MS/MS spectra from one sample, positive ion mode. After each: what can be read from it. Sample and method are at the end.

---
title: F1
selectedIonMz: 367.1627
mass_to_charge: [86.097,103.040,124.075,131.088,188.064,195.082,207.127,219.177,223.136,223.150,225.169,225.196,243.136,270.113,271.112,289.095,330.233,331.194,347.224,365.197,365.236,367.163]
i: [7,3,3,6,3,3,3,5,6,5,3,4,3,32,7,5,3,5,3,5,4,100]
Tentative composition C19H24N2NaO4+. This scan alone may not settle the call. Elutes at 229 s.
Fragment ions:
- 86.097 C5H12N+
- 103.040 C4H7O3+
- 195.082 C14H11O+
- 219.177 C15H23O+
- 223.150 C17H19+
- 367.163 precursor

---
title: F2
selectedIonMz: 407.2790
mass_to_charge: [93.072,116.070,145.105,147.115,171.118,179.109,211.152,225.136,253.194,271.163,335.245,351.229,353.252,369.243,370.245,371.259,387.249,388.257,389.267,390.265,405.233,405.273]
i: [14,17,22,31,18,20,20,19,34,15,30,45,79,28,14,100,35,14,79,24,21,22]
The ion is C24H39O5+. Elutes at 229 s.

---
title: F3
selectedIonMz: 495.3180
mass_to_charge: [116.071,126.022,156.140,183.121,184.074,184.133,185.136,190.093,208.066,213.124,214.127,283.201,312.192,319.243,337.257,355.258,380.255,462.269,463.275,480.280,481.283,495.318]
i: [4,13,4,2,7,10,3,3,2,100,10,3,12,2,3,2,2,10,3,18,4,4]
Tentative composition C25H43N4O6+. Elutes at 237 s.
Fragment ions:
- 116.071 C5H10NO2+
- 156.140 C9H18NO+
- 184.133 C10H18NO2+
- 213.124 C10H17N2O3+
- 312.192 C15H26N3O4+
- 495.318 precursor

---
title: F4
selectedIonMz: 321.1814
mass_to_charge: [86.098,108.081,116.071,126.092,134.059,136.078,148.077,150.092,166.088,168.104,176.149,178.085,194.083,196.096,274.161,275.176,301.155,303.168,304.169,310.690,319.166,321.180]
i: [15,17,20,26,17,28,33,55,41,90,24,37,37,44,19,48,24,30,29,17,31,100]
Tentative composition C17H25N2O4+. Elutes at 225 s.
Fragment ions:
- 108.081 C7H10N+
- 116.071 C5H10NO2+
- 126.092 C7H12NO+
- 134.059 C8H8NO+
- 148.077 C9H10NO+
- 150.092 C9H12NO+
- 168.104 C9H14NO2+
- 178.085 C10H12NO2+
- 194.083 C10H12NO3+
- 196.096 C10H14NO3+
- 275.176 C16H23N2O2+ (loss of CH2O2)
- 303.168 C17H23N2O3+ (loss of H2O)
- 321.180 precursor

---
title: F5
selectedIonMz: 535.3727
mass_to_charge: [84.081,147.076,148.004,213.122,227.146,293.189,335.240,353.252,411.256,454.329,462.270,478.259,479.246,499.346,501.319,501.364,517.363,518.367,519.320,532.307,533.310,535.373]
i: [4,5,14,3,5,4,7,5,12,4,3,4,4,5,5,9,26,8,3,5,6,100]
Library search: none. No confident formula. Mass differences fit H2O to 517.363. By mass alone: 147.076 C5H11N2O3+, 84.081 C5H10N+. Elutes at 243 s.

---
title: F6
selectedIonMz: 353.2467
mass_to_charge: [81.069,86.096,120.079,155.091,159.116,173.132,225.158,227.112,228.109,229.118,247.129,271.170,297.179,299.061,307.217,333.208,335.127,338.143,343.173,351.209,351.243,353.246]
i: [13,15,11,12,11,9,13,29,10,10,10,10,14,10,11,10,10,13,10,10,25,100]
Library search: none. No confident formula. By mass alone: 86.096 C5H12N+. Elutes at 221 s.

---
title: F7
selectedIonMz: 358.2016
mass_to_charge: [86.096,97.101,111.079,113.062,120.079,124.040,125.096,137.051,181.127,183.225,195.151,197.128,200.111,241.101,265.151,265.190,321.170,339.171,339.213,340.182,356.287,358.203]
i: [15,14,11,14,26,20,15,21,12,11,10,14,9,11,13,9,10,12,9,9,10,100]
Tentative composition C21H28NO4+. This scan alone may not settle the call. Elutes at 241 s.

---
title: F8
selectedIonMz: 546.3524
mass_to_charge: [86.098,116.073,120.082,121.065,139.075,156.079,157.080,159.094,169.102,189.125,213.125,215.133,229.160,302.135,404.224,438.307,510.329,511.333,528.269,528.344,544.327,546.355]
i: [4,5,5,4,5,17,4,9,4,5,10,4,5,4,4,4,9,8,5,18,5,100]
C30H48N3O6+; most likely C30H47N3O6 as [M+H]+. No structure assigned. This scan alone may not settle the call. Elutes at 225 s.
Fragment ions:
- 86.098 C5H12N+
- 120.082 C8H10N+
- 121.065 C8H9O+
- 139.075 C8H11O2+
- 169.102 C13H13+
- 189.125 C8H17N2O3+
- 213.125 C10H17N2O3+
- 229.160 C16H21O+
- 302.135 C12H20N3O6+
- 510.329 C30H44N3O4+ (loss of 2 H2O)
- 528.344 C30H46N3O5+ (loss of H2O)
- 546.355 precursor

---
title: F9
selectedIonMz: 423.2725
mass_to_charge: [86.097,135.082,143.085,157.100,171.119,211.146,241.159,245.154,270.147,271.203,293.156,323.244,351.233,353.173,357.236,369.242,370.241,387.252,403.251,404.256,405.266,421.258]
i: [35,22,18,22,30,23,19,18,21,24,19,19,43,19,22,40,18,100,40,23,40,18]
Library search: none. No confident formula. Mass differences fit 2 H2O to 387.252, 3 H2O to 369.242. By mass alone: 86.097 C5H12N+. Elutes at 231 s.

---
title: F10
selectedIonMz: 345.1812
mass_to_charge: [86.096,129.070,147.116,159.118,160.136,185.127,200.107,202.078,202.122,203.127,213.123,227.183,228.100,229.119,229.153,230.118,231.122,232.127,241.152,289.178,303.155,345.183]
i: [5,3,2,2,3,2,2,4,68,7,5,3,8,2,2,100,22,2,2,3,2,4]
C19H25N2O4+; most likely C19H24N2O4 as [M+H]+. No structure assigned. Elutes at 229 s.
Fragment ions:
- 86.096 C5H12N+
- 202.122 C13H16NO+
- 213.123 C10H17N2O3+
- 230.118 C14H16NO2+
- 345.183 precursor
Chance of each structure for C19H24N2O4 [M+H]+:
- 0.16 CC(C)C(NC(=O)C=Cc1ccccc1)C(=O)N1CCCC1C(=O)O
- 0.07 O=C(O)C1CCCN1C(=O)C1CCCN1C(=O)CCc1ccccc1 (in silico)
- 0.77 not listed

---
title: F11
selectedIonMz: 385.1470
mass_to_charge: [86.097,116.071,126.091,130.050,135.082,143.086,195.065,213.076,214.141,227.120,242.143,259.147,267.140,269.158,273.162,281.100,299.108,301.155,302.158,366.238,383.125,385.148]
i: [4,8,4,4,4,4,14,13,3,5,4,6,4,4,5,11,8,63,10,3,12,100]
Tentative composition C16H26NaO9+. This scan alone may not settle the call. Elutes at 231 s.

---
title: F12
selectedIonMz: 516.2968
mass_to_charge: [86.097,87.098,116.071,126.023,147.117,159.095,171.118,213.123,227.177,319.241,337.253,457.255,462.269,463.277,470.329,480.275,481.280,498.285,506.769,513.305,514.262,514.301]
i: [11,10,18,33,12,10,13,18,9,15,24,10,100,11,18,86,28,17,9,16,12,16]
Tentative composition C26H46NO7S+. Likely class: Steroids and steroid derivatives. Elutes at 224 s.
Fragment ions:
- 86.097 C5H12N+
- 116.071 C5H10NO2+
- 126.023 C2H8NO3S+
- 147.117 C11H15+
- 171.118 C13H15+
- 319.241 C24H31+
- 337.253 C24H33O+
- 462.269 C26H40NO4S+ (loss of 3 H2O)
- 480.275 C26H42NO5S+ (loss of 2 H2O)
- 498.285 C26H44NO6S+ (loss of H2O)

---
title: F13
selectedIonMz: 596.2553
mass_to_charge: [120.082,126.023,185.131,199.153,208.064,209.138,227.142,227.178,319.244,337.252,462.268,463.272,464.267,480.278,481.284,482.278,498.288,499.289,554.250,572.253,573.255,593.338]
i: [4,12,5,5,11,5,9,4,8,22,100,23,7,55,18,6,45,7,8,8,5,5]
Tentatively 3-Sulfocholyltaurine, CC(CCC(=O)NCCS(=O)(=O)O)C1CCC2C3C(O)CC4CC(OS(=O)(=O)O)CCC4(C)C3CC(O)C12C or a related isomer (C26H45NO10S2, [M+H]+). Likely class: Steroids and steroid derivatives. Elutes at 229 s.
Fragment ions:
- 126.023 C2H8NO3S+
- 185.131 C14H17+
- 199.153 C12H23S+
- 208.064 C7H14NO4S+
- 227.142 C16H19O+
- 227.178 C17H23+
- 337.252 C24H33O+
- 498.288 C26H44NO6S+ (loss of H2O4S)
- 554.250 C24H44NO9S2+ (loss of C2H2O)
Chance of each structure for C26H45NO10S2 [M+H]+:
- 0.32 3-Sulfocholyltaurine, CC(CCC(=O)NCCS(=O)(=O)O)C1CCC2C3C(O)CC4CC(OS(=O)(=O)O)CCC4(C)C3CC(O)C12C
- 0.07 CC(CCC(=O)NCCS(=O)(=O)O)C1CCC2C3C(OS(=O)(=O)O)CC4CC(O)CCC4(C)C3CC(O)C12C
- 0.03 CC(CCC(=O)NCCS(=O)(=O)O)C1CCC2C3C(OS(=O)(=O)O)C(O)C4CC(O)CCC4(C)C3CCC12C
- 0.58 not listed

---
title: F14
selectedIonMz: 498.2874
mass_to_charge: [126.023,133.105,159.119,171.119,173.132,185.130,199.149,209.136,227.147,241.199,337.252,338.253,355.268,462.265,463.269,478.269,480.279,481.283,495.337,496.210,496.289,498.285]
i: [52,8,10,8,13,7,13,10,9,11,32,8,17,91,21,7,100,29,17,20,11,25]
Tentatively Taurocholic acid, CC(CCC(=O)NCCS(=O)(=O)O)C1CCC2C3C(O)CC4CC(O)CCC4(C)C3CC(O)C12C or a related isomer (C26H45NO7S, [M+H-H2O]+). Likely class: Steroids and steroid derivatives. Elutes at 224 s.
Fragment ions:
- 126.023 C2H8NO3S+
- 133.105 C7H17S+
- 159.119 C9H19S+
- 171.119 C13H15+
- 173.132 C13H17+
- 199.149 C15H19+
- 209.136 C13H21S+
- 227.147 C13H23OS+
- 241.199 C15H29S+
- 337.252 C24H33O+
- 355.268 C21H39O2S+
- 462.265 C26H40NO4S+ (loss of 2 H2O)
- 480.279 C26H42NO5S+ (loss of H2O)
- 498.285 precursor

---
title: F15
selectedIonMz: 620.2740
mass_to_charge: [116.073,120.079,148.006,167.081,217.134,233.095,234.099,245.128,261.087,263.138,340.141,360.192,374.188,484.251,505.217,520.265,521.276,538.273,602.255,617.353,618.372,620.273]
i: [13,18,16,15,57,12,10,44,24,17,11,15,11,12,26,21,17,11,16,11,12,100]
C29H42N5O8S+; most likely C29H41N5O8S as [M+H]+. No structure assigned. Likely class: Polypeptides. This scan alone may not settle the call. Elutes at 228 s.
Fragment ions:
- 148.006 C4H6NO3S+
- 167.081 C8H11N2O2+
- 217.134 C13H17N2O+
- 245.128 C14H17N2O2+
- 538.273 C25H40N5O6S+ (loss of C4H2O2)
- 620.273 precursor
Chance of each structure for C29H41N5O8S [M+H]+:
- 0.19 CSCCC(NC(=O)C(N)CCC(=O)O)C(=O)N1CCCC1C(=O)NC(Cc1ccccc1)C(=O)N1CCCC1C(=O)O (in silico)
- 0.81 not listed

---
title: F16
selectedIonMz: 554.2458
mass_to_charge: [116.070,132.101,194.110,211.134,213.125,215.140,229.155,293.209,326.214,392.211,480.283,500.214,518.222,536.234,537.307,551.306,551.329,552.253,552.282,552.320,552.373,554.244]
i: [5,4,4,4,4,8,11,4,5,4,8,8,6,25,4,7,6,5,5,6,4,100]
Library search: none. No confident formula. Mass differences fit H2O to 536.234, 2 H2O to 518.222, 3 H2O to 500.214. By mass alone: 116.070 C5H10NO2+. Elutes at 239 s.

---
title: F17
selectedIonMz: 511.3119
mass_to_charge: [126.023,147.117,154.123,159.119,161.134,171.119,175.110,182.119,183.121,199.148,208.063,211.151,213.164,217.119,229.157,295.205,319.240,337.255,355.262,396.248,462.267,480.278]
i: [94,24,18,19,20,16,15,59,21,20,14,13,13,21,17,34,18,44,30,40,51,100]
C25H43N4O7+; most likely C25H42N4O7 as [M+H]+. No structure assigned. This scan alone may not settle the call. Elutes at 238 s.
Fragment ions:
- 147.117 C11H15+
- 154.123 C9H16NO+
- 159.119 C12H15+
- 161.134 C12H17+
- 175.110 C7H15N2O3+
- 182.119 C10H16NO2+
- 199.148 C15H19+
- 208.063 C10H10NO4+
- 213.164 C16H21+
- 217.119 C9H17N2O4+
- 295.205 C16H27N2O3+
- 396.248 C20H34N3O5+

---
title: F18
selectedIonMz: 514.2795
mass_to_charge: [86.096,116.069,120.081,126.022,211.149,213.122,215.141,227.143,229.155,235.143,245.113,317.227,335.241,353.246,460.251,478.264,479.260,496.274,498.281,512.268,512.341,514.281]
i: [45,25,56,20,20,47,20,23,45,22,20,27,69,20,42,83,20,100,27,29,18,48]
Tentative composition C26H44NO7S+. This scan alone may not settle the call. Elutes at 217 s.
Fragment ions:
- 86.096 C5H12N+
- 116.069 C5H10NO2+
- 120.081 C8H10N+
- 126.022 C2H8NO3S+
- 211.149 C16H19+
- 215.141 C15H19O+
- 227.143 C16H19O+
- 353.246 C24H33O2+
- 460.251 C26H38NO4S+ (loss of 3 H2O)
- 478.264 C26H40NO5S+ (loss of 2 H2O)
- 496.274 C26H42NO6S+ (loss of H2O)
- 514.281 precursor
Chance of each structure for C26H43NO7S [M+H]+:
- 0.21 7-oxo-taurodeoxycholate, CC(CCC(=O)NCCS(=O)(=O)O)C1CCC2C3C(=O)CC4CC(O)CCC4(C)C3CC(O)C12C
- 0.79 not listed

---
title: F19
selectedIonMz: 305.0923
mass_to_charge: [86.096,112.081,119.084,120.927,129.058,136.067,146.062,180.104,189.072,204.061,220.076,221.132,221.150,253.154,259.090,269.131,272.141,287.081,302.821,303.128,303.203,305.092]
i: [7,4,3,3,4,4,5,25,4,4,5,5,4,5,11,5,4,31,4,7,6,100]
Tentative composition C18H13N2O3+. This scan alone may not settle the call. Elutes at 223 s.

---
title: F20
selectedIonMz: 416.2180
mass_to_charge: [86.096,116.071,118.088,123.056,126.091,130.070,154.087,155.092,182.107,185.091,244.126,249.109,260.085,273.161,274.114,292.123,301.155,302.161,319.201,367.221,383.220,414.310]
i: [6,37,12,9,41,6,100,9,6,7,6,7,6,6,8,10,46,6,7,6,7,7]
C22H30N3O5+; most likely C22H29N3O5 as [M+H]+. No structure assigned. This scan alone may not settle the call. Elutes at 221 s.
Fragment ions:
- 86.096 C5H12N+
- 116.071 C5H10NO2+
- 118.088 C5H12NO2+
- 123.056 C6H7N2O+
- 126.091 C7H12NO+
- 154.087 C8H12NO2+
- 185.091 C8H13N2O3+
- 273.161 C16H21N2O2+
- 301.155 C17H21N2O3+
- 319.201 C18H27N2O3+ (loss of C4H3NO2)

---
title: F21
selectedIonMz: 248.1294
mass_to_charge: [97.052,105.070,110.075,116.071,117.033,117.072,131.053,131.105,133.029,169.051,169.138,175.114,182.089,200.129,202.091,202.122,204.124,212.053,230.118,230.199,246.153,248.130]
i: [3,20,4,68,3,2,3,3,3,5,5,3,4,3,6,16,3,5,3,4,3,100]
[M+H]+ of C14H17NO3; best candidate, uncertain: 1-(3-phenylpropanoyl)pyrrolidine-2-carboxylic acid, O=C(O)C1CCCN1C(=O)CCc1ccccc1. Likely class: Carboxylic acids and derivatives. Elutes at 226 s.
Fragment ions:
- 105.070 C8H9+
- 116.071 C5H10NO2+
- 117.033 C8H5O+
- 175.114 C12H15O+ (loss of C2H3NO2)
- 202.122 C13H16NO+ (loss of CH2O2)
- 230.118 C14H16NO2+ (loss of H2O)
- 248.130 precursor
Chance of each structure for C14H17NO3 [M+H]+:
- 0.56 1-(3-phenylpropanoyl)pyrrolidine-2-carboxylic acid, O=C(O)C1CCCN1C(=O)CCc1ccccc1
- 0.44 not listed

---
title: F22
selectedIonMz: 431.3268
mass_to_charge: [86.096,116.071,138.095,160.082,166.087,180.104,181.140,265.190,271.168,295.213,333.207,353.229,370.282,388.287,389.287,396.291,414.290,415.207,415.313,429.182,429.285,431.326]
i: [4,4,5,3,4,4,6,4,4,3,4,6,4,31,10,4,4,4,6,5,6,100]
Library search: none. No confident formula. Mass differences fit H2O + NH3 to 396.291. By mass alone: 116.071 C5H10NO2+, 86.096 C5H12N+. Elutes at 239 s.

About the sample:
Organism: Mus musculus
MS platform: maXis
Preparation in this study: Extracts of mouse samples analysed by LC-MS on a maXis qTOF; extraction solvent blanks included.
Model: STAM
Genotype: Cd8a knockout
Project: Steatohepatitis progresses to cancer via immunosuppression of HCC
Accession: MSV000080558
